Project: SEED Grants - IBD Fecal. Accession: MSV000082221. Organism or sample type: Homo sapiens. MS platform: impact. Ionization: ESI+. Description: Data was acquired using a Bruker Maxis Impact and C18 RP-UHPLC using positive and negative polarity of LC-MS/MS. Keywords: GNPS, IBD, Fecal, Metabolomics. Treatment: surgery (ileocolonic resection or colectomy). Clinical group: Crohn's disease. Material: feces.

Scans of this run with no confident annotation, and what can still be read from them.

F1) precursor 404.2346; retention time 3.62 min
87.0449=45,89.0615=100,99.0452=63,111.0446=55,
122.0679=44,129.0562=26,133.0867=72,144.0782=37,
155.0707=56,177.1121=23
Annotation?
Low-mass fragments fit 89.0615 C4H9O2+, 87.0449 C4H7O2+. No formula scored well. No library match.

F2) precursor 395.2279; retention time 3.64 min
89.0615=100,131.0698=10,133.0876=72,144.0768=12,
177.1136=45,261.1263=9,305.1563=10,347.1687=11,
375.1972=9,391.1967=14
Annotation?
Reads as magnesium adduct ion (MgC18H33N3O5+). Estimated probability 0.52.

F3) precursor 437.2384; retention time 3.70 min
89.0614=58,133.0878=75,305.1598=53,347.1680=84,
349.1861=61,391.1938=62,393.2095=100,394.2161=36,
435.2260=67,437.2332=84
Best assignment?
Low-mass fragments fit 89.0614 C4H9O2+. No formula scored well. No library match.

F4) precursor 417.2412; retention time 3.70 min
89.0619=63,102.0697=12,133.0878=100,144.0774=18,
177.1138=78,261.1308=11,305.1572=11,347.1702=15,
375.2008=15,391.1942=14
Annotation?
Reads as magnesium adduct ion (MgC13H37N4O9+). Estimated probability 0.59.

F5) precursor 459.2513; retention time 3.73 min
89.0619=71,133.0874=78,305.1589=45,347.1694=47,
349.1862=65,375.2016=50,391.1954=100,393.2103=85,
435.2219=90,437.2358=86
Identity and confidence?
Low-mass fragments fit 89.0619 C4H9O2+. No formula scored well. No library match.

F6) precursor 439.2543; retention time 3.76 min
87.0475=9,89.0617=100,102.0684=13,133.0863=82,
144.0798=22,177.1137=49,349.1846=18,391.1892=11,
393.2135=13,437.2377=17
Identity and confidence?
Mass differences fit C2H6O to 393.2135. Low-mass fragments fit 89.0617 C4H9O2+. No formula scored well. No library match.

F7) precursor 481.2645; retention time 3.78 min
89.0618=100 "C4H9O2+",133.0872=97,347.1658=52,349.1830=64 "C14H30NaO8+",
391.1956=95,393.2101=87 "C16H34NaO9+ (loss of C4H8O2)",435.2234=92 "C18H36NaO10+ (loss of C2H6O)",437.2360=70 "C18H38NaO10+ (loss of C2H4O)",
479.2447=81,481.2628=85 "precursor"
What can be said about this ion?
Ion formula probably C20H42NaO11+. Estimated probability 0.65.
Possible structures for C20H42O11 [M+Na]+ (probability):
  decaethylene glycol, OCCOCCOCCOCCOCCOCCOCCOCCOCCOCCO: 0.36
  not listed: 0.64

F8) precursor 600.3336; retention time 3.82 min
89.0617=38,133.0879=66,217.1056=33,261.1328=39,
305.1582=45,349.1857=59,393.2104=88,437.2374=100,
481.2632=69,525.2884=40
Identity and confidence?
Low-mass fragments fit 89.0617 C4H9O2+. Formula candidates: C30H51NO9P+ (score 0.17, explains 100%). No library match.

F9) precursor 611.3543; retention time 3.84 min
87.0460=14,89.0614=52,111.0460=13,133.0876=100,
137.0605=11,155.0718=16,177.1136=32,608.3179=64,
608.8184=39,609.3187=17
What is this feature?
Low-mass fragments fit 89.0614 C4H9O2+, 87.0460 C4H7O2+. No formula scored well. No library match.

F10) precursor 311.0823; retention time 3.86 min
92.0509=8 "C6H6N+ (*c1ccc(N)cc1)",108.0459=39 "C6H6NO+",154.0627=12 "C6H8N3O2+ (*Nc1cc(OC)nc(OC)n1)",155.0708=7 "C8H11O3+",
156.0129=33 "C6H6NO2S+ (*S(=O)(=O)c1ccc(N)cc1)",156.0783=100 "C6H10N3O2+ (*Nc1cc(OC)nc(OC)n1)",173.0599=8,218.0244=7 "C6H8N3O4S+ (*S(=O)(=O)Nc1cc(OC)nc(OC)n1)",
245.1042=10 "C12H13N4O2+ (loss of H2O2S)",311.0821=16 "precursor"
Which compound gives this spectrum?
[M+H]+ of C12H14N4O4S, probably Sulfadimethoxine, COc1cc(NS(=O)(=O)c2ccc(N)cc2)nc(OC)n1. Likely class: Benzene and substituted derivatives. Estimated probability 0.79.
Possible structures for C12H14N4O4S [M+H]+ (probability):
  Sulfadimethoxine, COc1cc(NS(=O)(=O)c2ccc(N)cc2)nc(OC)n1: 0.79
  sulphamoprine, COc1cc(OC)nc(NS(=O)(=O)c2ccc(N)cc2)n1: 0.09
  Sulfadoxine, COc1ncnc(NS(=O)(=O)c2ccc(N)cc2)c1OC: 0.05
  not listed: 0.07

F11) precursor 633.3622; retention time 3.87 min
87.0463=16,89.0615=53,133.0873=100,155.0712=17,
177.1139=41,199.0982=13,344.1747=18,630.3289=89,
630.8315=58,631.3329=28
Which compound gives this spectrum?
Low-mass fragments fit 89.0615 C4H9O2+, 87.0463 C4H7O2+. No formula scored well. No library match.

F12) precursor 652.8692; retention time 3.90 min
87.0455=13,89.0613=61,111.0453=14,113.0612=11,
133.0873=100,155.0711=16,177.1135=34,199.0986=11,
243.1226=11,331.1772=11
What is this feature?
Low-mass fragments fit 89.0613 C4H9O2+, 87.0455 C4H7O2+. No formula scored well. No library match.

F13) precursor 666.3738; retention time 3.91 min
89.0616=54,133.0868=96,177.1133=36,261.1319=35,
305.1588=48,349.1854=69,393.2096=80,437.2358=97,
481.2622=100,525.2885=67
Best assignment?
Low-mass fragments fit 89.0616 C4H9O2+. No formula scored well. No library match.

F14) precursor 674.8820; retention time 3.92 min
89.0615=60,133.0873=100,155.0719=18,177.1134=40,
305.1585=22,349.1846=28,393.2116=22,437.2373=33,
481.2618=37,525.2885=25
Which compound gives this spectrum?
Low-mass fragments fit 89.0615 C4H9O2+. No formula scored well. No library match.

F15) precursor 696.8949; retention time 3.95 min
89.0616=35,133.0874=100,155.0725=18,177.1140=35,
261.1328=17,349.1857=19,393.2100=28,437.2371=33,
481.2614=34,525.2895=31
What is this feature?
Low-mass fragments fit 89.0616 C4H9O2+. No formula scored well. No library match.
